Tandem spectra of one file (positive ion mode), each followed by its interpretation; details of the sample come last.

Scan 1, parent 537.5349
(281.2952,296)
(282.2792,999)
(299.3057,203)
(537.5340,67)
[M+H]+ of C34H68N2O2; probably N-[2-(hexadecanoylamino)ethyl]hexadecanamide, CCCCCCCCCCCCCCCC(=O)NCCNC(=O)CCCCCCCCCCCCCCC or a near isomer. Class: Fatty Acyls. Elutes at 644 s.
Peak formulas, by exact mass: 537.5340: C34H69N2O2+ (precursor); 299.3057: C18H39N2O+; 282.2792: C18H36NO+; 281.2952: C18H37N2+
Ranked candidates for C34H68N2O2 [M+H]+: N-[2-(hexadecanoylamino)ethyl]hexadecanamide, CCCCCCCCCCCCCCCC(=O)NCCNC(=O)CCCCCCCCCCCCCCC: 0.73; 2-hexyl-N-[2-(2-hexyldecanoylamino)ethyl]decanamide, CCCCCCCCC(CCCCCC)C(=O)NCCNC(=O)C(CCCCCC)CCCCCCCC: 0.04; something else: 0.23

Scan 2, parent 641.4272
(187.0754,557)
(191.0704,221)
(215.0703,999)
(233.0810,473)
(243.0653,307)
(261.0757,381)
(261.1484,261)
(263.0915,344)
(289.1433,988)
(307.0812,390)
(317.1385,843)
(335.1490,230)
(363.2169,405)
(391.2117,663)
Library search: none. Formula candidates: C36H57N4O6+ (score 0.13, explains 96%). Elutes at 647 s.

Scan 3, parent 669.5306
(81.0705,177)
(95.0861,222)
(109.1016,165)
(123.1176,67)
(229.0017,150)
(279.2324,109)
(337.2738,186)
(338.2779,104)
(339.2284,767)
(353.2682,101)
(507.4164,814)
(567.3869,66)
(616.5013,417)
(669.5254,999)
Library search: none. No formula scored well. Elutes at 651 s.

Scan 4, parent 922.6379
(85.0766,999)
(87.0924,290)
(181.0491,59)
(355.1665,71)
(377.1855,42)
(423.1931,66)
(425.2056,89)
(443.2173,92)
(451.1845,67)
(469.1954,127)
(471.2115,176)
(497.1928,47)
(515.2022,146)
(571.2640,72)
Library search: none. No formula scored well. Elutes at 651 s.

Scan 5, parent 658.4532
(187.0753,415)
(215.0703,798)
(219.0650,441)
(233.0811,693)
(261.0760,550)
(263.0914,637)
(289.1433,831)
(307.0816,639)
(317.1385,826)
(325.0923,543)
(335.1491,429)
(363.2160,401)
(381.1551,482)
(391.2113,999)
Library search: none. No formula scored well. Elutes at 652 s.

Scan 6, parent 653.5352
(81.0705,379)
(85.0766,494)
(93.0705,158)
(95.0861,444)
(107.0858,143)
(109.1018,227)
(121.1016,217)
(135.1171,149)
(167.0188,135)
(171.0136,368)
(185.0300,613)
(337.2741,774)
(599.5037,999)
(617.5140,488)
Tentative composition C39H73O7+. Elutes at 655 s.
Peak formulas, by exact mass: 617.5140: C39H69O5+ (loss of 2 H2O); 599.5037: C39H67O4+ (loss of 3 H2O); 337.2741: C21H37O3+; 167.0188: C4H7O7+; 135.1171: C10H15+; 121.1016: C9H13+; 109.1018: C8H13+; 107.0858: C8H11+; 95.0861: C7H11+; 93.0705: C7H9+; 81.0705: C6H9+

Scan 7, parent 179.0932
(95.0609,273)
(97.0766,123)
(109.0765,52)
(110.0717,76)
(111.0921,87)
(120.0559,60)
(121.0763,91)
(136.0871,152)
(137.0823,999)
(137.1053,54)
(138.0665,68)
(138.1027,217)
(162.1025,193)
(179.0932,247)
Likely formula C8H10N4O ([M+H]+, ion C8H11N4O+). Elutes at 655 s.
Peak formulas, by exact mass: 179.0932: C8H11N4O+ (precursor); 138.0665: C6H8N3O+ (loss of C2H3N); 137.0823: C6H9N4+ (loss of C2H2O); 136.0871: C7H10N3+ (loss of HNCO); 121.0763: C7H9N2+ (loss of CH2N2O); 120.0559: C6H6N3+ (loss of C2H5NO); 111.0921: C6H11N2+ (loss of C2N2O); 110.0717: C5H8N3+ (loss of C3H3NO); 109.0765: C6H9N2+ (loss of C2H2N2O); 97.0766: C5H9N2+ (loss of C3H2N2O); 95.0609: C5H7N2+ (loss of C3H4N2O)

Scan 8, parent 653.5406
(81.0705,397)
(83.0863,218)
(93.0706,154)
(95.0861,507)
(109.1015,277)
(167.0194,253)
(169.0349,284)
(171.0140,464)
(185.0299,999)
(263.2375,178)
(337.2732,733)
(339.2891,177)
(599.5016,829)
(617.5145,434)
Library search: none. No formula scored well. Elutes at 657 s.

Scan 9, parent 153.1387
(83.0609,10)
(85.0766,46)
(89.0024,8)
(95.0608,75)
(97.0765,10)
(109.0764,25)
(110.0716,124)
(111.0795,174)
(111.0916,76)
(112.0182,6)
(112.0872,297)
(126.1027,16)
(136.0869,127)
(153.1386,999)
Tentative composition C9H17N2+. The call may need more than this one scan. Elutes at 666 s.

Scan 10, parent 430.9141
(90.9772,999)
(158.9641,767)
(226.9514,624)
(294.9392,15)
Likely salt cluster ion: C6H6O12Na7+. Elutes at 667 s.

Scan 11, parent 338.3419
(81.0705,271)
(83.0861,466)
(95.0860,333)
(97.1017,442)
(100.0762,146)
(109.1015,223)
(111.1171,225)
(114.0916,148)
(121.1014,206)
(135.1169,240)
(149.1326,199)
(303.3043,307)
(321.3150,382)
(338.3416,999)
Likely formula C22H43NO ([M+H]+, ion C22H44NO+). Elutes at 669 s.
Peak formulas, by exact mass: 338.3416: C22H44NO+ (precursor); 149.1326: C11H17+ (loss of C11H27NO); 135.1169: C10H15+; 121.1014: C9H13+; 114.0916: C6H12NO+; 111.1171: C8H15+; 109.1015: C8H13+; 100.0762: C5H10NO+; 97.1017: C7H13+; 95.0860: C7H11+; 83.0861: C6H11+; 81.0705: C6H9+

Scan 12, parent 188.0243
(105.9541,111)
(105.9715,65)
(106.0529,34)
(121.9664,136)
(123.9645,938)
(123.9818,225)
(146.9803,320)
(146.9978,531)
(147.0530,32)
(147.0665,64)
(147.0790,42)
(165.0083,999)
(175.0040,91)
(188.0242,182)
Likely iron adduct ion: FeC5H12N2O2+. Elutes at 669 s.

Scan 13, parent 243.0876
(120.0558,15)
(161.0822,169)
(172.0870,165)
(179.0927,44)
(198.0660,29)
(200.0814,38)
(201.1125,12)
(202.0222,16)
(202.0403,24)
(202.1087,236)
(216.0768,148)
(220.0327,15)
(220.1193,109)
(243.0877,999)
The ion is C12H11N4O2+. Class: Pteridines and derivatives. Elutes at 669 s.
Peak formulas, by exact mass: 243.0877: C12H11N4O2+ (precursor); 216.0768: C11H10N3O2+ (loss of HCN); 200.0814: C11H10N3O+ (loss of HNCO); 198.0660: C11H8N3O+ (loss of CH3NO); 172.0870: C10H10N3+ (loss of C2HNO2); 161.0822: C8H9N4+ (loss of C4H2O2); 120.0558: C6H6N3+ (loss of C6H5NO2)

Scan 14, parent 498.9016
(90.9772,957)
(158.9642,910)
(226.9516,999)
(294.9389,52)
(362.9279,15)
Likely salt cluster ion: C7H3O10F6Na6+. Elutes at 670 s.

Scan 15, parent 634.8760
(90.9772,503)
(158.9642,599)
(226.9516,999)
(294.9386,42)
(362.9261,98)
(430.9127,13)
Reads as inorganic or metal-containing ion. Elutes at 672 s.

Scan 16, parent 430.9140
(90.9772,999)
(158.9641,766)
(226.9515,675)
Likely salt cluster ion: C6H6O12Na7+. Elutes at 672 s.

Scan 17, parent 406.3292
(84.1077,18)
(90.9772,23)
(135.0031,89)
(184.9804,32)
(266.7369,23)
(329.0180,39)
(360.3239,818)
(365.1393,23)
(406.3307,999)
Tentative composition C23H45NNaO3+. This scan alone may not settle the call. Elutes at 674 s.
Peak formulas, by exact mass: 406.3307: C23H45NNaO3+ (precursor); 360.3239: C22H43NNaO+ (loss of CH2O2)

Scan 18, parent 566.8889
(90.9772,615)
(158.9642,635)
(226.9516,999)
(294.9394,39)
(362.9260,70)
Reads as inorganic or metal-containing ion. Elutes at 675 s.

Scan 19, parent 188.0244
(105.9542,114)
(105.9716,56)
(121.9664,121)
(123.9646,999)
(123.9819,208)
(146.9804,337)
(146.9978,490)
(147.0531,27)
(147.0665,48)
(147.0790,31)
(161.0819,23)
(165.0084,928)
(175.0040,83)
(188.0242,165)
Likely iron adduct ion: FeC5H12N2O2+. Elutes at 675 s.

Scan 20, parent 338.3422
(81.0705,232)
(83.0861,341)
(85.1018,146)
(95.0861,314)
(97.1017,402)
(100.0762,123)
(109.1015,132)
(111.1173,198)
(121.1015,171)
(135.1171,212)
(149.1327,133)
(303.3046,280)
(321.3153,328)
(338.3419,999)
Likely formula C22H43NO ([M+H]+, ion C22H44NO+). Class: Fatty Acyls. Elutes at 675 s.
Peak formulas, by exact mass: 338.3419: C22H44NO+ (precursor); 321.3153: C22H41O+ (loss of NH3); 303.3046: C22H39+ (loss of H2O + NH3); 149.1327: C11H17+ (loss of C11H27NO); 135.1171: C10H15+; 121.1015: C9H13+; 111.1173: C8H15+; 109.1015: C8H13+; 100.0762: C5H10NO+; 97.1017: C7H13+; 95.0861: C7H11+; 85.1018: C6H13+; 83.0861: C6H11+; 81.0705: C6H9+

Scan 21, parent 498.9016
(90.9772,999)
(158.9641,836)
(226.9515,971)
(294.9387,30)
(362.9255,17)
Likely salt cluster ion: C7H3O10F6Na6+. Elutes at 676 s.

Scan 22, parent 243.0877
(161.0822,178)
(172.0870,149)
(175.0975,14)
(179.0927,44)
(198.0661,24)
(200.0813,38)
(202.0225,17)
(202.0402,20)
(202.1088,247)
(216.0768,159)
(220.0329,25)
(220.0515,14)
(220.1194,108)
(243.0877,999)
The ion is C12H11N4O2+. Elutes at 676 s.
Peak formulas, by exact mass: 243.0877: C12H11N4O2+ (precursor); 216.0768: C11H10N3O2+ (loss of HCN); 198.0661: C11H8N3O+ (loss of CH3NO); 172.0870: C10H10N3+ (loss of C2HNO2); 161.0822: C8H9N4+ (loss of C4H2O2)

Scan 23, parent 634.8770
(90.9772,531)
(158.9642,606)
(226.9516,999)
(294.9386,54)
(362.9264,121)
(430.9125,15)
Reads as inorganic or metal-containing ion. Elutes at 678 s.

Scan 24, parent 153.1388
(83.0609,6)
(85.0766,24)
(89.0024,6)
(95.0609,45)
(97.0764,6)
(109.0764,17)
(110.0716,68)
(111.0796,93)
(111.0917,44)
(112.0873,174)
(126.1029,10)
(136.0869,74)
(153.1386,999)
Tentative composition C9H17N2+. The call may need more than this one scan. Elutes at 678 s.

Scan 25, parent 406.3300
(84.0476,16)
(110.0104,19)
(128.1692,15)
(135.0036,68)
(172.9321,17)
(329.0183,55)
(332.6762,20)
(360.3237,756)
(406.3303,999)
Tentative composition C23H45NNaO3+. This scan alone may not settle the call. Elutes at 680 s.
Peak formulas, by exact mass: 406.3303: C23H45NNaO3+ (precursor); 360.3237: C22H43NNaO+ (loss of CH2O2)
Ranked candidates for C23H45NO3 [M+Na]+: Serinolamide A, CCCCCCCCCCCCCC=CCCC(=O)N(C)C(CO)COC: 0.09; 11-(dodecanoylamino)undecanoic acid, CCCCCCCCCCCC(=O)NCCCCCCCCCCC(=O)O: 0.03; something else: 0.88

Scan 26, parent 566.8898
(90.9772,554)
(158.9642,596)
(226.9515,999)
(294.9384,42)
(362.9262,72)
Reads as inorganic or metal-containing ion. Elutes at 681 s.

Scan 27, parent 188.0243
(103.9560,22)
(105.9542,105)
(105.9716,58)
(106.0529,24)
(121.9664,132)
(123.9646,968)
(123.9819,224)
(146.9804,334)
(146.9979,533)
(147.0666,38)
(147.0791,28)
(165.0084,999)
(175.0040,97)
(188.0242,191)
Likely iron adduct ion: FeC5H12N2O2+. Elutes at 681 s.

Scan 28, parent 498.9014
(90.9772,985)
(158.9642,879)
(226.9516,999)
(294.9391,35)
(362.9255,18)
Likely salt cluster ion: C7H3O10F6Na6+. Elutes at 681 s.

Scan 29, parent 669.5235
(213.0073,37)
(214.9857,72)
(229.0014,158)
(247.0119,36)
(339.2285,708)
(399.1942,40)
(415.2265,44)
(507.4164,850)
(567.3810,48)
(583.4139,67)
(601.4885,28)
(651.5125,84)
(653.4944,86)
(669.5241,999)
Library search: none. Formula candidates: C38H73N2O5S+ (score 0.09, explains 61%). Elutes at 682 s.

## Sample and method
Organism or sample type: Mus musculus
Mass spectrometer: Q Exactive
Study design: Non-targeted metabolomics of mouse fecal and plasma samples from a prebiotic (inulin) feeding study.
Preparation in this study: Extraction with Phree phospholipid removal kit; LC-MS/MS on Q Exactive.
Material: plasma
Extract: Phree phospholipid removal kit
Treatment: inulin prebiotic
Dataset: Plasma and Fecal Samples
Keywords: metabolomics, plasma
MassIVE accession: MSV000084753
